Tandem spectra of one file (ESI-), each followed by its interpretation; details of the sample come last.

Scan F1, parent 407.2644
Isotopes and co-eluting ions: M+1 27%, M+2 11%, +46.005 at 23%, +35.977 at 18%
389.254 <100> <C20H37O7- (H2O lost)>
389.280 <9>
390.258 <26>
407.266 <39> <precursor>
-> Ion formula C20H39O8-; adduct and structure open. A better scan would help confirm this. Retention time: 543 s.

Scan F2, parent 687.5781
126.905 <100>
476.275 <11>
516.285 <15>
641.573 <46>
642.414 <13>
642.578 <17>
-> Tentative composition C40H79O8-. A better scan would help confirm this. Much of the strong signal is not assigned to this ion. The spectrum may be mixed. Retention time: 574 s.

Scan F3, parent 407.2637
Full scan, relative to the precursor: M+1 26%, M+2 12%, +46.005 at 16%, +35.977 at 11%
389.255 <100> <C20H37O7- (H2O lost)>
390.257 <58>
391.252 <19>
407.266 <60> <precursor>
-> Tentative composition C20H39O8-. A better scan would help confirm this. Retention time: 518 s.

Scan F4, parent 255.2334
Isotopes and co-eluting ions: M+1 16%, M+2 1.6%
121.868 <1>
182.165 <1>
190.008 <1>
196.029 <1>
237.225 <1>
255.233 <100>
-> Ion formula C16H31O2-; adduct and structure open. Retention time: 540 s.

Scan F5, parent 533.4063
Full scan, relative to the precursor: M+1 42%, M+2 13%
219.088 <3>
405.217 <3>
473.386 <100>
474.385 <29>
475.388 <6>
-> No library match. Tentative formulas, best first: C29H57O8- (score 0.66, explains 55%). Precursor loses C2H4O2 to 473.386. Retention time: 581 s.

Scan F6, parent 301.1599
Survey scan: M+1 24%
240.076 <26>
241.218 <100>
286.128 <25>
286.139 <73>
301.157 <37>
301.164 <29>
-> Tentative composition C22H21O-. A better scan would help confirm this. Much of the strong signal is not assigned to this ion. Retention time: 499 s.

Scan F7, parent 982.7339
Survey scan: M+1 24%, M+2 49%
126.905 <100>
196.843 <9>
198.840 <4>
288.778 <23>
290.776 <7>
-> Tentative composition C53H105ClNO12-. This ion alone may not settle the call. Much of the strong signal is not assigned to this ion. Retention time: 579 s.

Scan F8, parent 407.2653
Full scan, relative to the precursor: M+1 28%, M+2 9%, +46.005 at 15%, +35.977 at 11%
195.904 <11>
389.254 <100> <C20H37O7- (H2O lost)>
390.256 <25>
407.263 <37> <precursor>
-> Tentative composition C20H39O8-. A better scan would help confirm this. Retention time: 524 s.

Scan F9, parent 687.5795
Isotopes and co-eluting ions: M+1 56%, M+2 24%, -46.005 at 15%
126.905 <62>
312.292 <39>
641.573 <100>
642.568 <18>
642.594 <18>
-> Tentative composition C40H79O8-. A better scan would help confirm this. Much of the strong signal is not assigned to this ion. Retention time: 585 s.

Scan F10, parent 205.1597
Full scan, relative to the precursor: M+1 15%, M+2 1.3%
189.129 <2> <C13H17O- (CH4 lost)>
190.132 <2>
205.160 <100> <precursor>
-> [M-H]- of C14H22O; best candidate, uncertain: 2,4-di-tert-Butylphenol, CC(C)(C)c1ccc(O)c(C(C)(C)C)c1. Retention time: 498 s.
Candidates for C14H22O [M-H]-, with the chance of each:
- 2,4-di-tert-Butylphenol, CC(C)(C)c1ccc(O)c(C(C)(C)C)c1, p=54%
- 2,6-Di-tert-butylphenol, CC(C)(C)c1cccc(C(C)(C)C)c1O, p=9%
- 2,5-Di-tert-butylphenol, CC(C)(C)c1ccc(C(C)(C)C)c(O)c1, p=6%
- not listed, p=31%

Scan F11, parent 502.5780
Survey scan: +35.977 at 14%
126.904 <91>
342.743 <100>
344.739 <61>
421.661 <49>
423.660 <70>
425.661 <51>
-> Reads as inorganic or metal-containing ion. Retention time: 419 s.

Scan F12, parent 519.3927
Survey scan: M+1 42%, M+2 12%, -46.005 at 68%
112.986 <16>
473.385 <100> <C27H53O6- (CH2O2 lost)>
474.381 <33>
475.388 <13>
-> Ion formula C28H55O8-; adduct and structure open. A better scan would help confirm this. Retention time: 557 s.

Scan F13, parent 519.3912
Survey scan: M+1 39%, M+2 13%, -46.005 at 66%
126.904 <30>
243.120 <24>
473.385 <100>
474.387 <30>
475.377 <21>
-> Tentative composition C28H55O8-. A better scan would help confirm this. Retention time: 562 s.

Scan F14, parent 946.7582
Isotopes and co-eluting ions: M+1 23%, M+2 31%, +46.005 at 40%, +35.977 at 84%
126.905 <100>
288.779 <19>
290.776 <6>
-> Tentative composition C53H104NO12-. Much of the strong signal is not assigned to this ion. Retention time: 581 s.

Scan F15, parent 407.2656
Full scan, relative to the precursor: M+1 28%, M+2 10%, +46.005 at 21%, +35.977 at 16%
389.256 <100> <C20H37O7- (H2O lost)>
390.254 <29>
391.229 <10>
391.272 <9>
407.266 <43> <precursor>
-> Ion formula C20H39O8-; adduct and structure open. A better scan would help confirm this. Retention time: 541 s.

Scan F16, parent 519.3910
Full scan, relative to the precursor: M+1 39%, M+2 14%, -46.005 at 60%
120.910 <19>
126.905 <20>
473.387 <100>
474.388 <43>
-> Ion formula C28H55O8-; adduct and structure open. A better scan would help confirm this. Retention time: 569 s.

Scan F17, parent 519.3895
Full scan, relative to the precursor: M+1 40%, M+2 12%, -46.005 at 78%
126.903 <35>
239.077 <25> <C8H15O8->
473.385 <100> <C27H53O6- (CH2O2 lost)>
474.391 <48>
-> Tentative composition C28H55O8-. Retention time: 548 s.

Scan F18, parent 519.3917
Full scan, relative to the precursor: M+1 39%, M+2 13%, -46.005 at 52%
126.905 <13>
457.358 <15>
473.386 <100> <C27H53O6- (CH2O2 lost)>
473.432 <9>
474.389 <25>
475.393 <13>
-> Ion formula C28H55O8-; adduct and structure open. A better scan would help confirm this. Retention time: 587 s.

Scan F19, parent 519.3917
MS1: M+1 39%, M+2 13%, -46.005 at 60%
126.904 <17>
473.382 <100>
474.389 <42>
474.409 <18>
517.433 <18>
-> Ion formula C28H55O8-; adduct and structure open. A better scan would help confirm this. Retention time: 567 s.

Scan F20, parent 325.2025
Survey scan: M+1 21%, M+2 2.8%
167.144 <61> <C11H19O- (C7H10O4 lost)>
193.158 <19>
207.177 <18>
229.144 <10> <C12H21O4- (C6H8O lost)>
249.186 <100> <C16H25O2- (C2H4O3 lost)>
250.192 <15>
281.209 <23>
294.176 <11>
307.195 <21>
308.195 <15>
-> Ion formula C18H29O5-; adduct and structure open. A better scan would help confirm this. Retention time: 450 s.
Candidates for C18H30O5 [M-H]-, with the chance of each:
- 11-(2-methoxy-3,4-dimethyl-5-oxofuran-2-yl)undecanoic acid, COC1(CCCCCCCCCCC(=O)O)OC(=O)C(C)=C1C, p=25%
- CCCCCC(O)C=CC1OCCC(O)C1CC=CCC(=O)O, p=14%
- COC(=O)CCCCCCCCCCC1(O)OC(=O)C(C)=C1C, p=12%
- not listed, p=49%

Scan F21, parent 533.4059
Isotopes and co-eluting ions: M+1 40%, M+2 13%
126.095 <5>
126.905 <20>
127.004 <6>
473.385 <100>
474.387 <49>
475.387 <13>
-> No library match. No confident formula. Precursor loses C2H4O2 to 473.385. Retention time: 567 s.

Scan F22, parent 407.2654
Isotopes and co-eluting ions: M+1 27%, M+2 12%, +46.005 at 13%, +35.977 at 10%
126.903 <25>
389.254 <100> <C20H37O7- (H2O lost)>
390.256 <50>
407.267 <91> <precursor>
-> Tentative composition C20H39O8-. A better scan would help confirm this. Retention time: 515 s.

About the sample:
Source: Asparagopsis taxiformis
Mass spectrometer: Bruker timsTOF
Material: gametophyte thalli
Sampling year: 2022
Time: Summer
Sample: site: Bat galim
Dataset: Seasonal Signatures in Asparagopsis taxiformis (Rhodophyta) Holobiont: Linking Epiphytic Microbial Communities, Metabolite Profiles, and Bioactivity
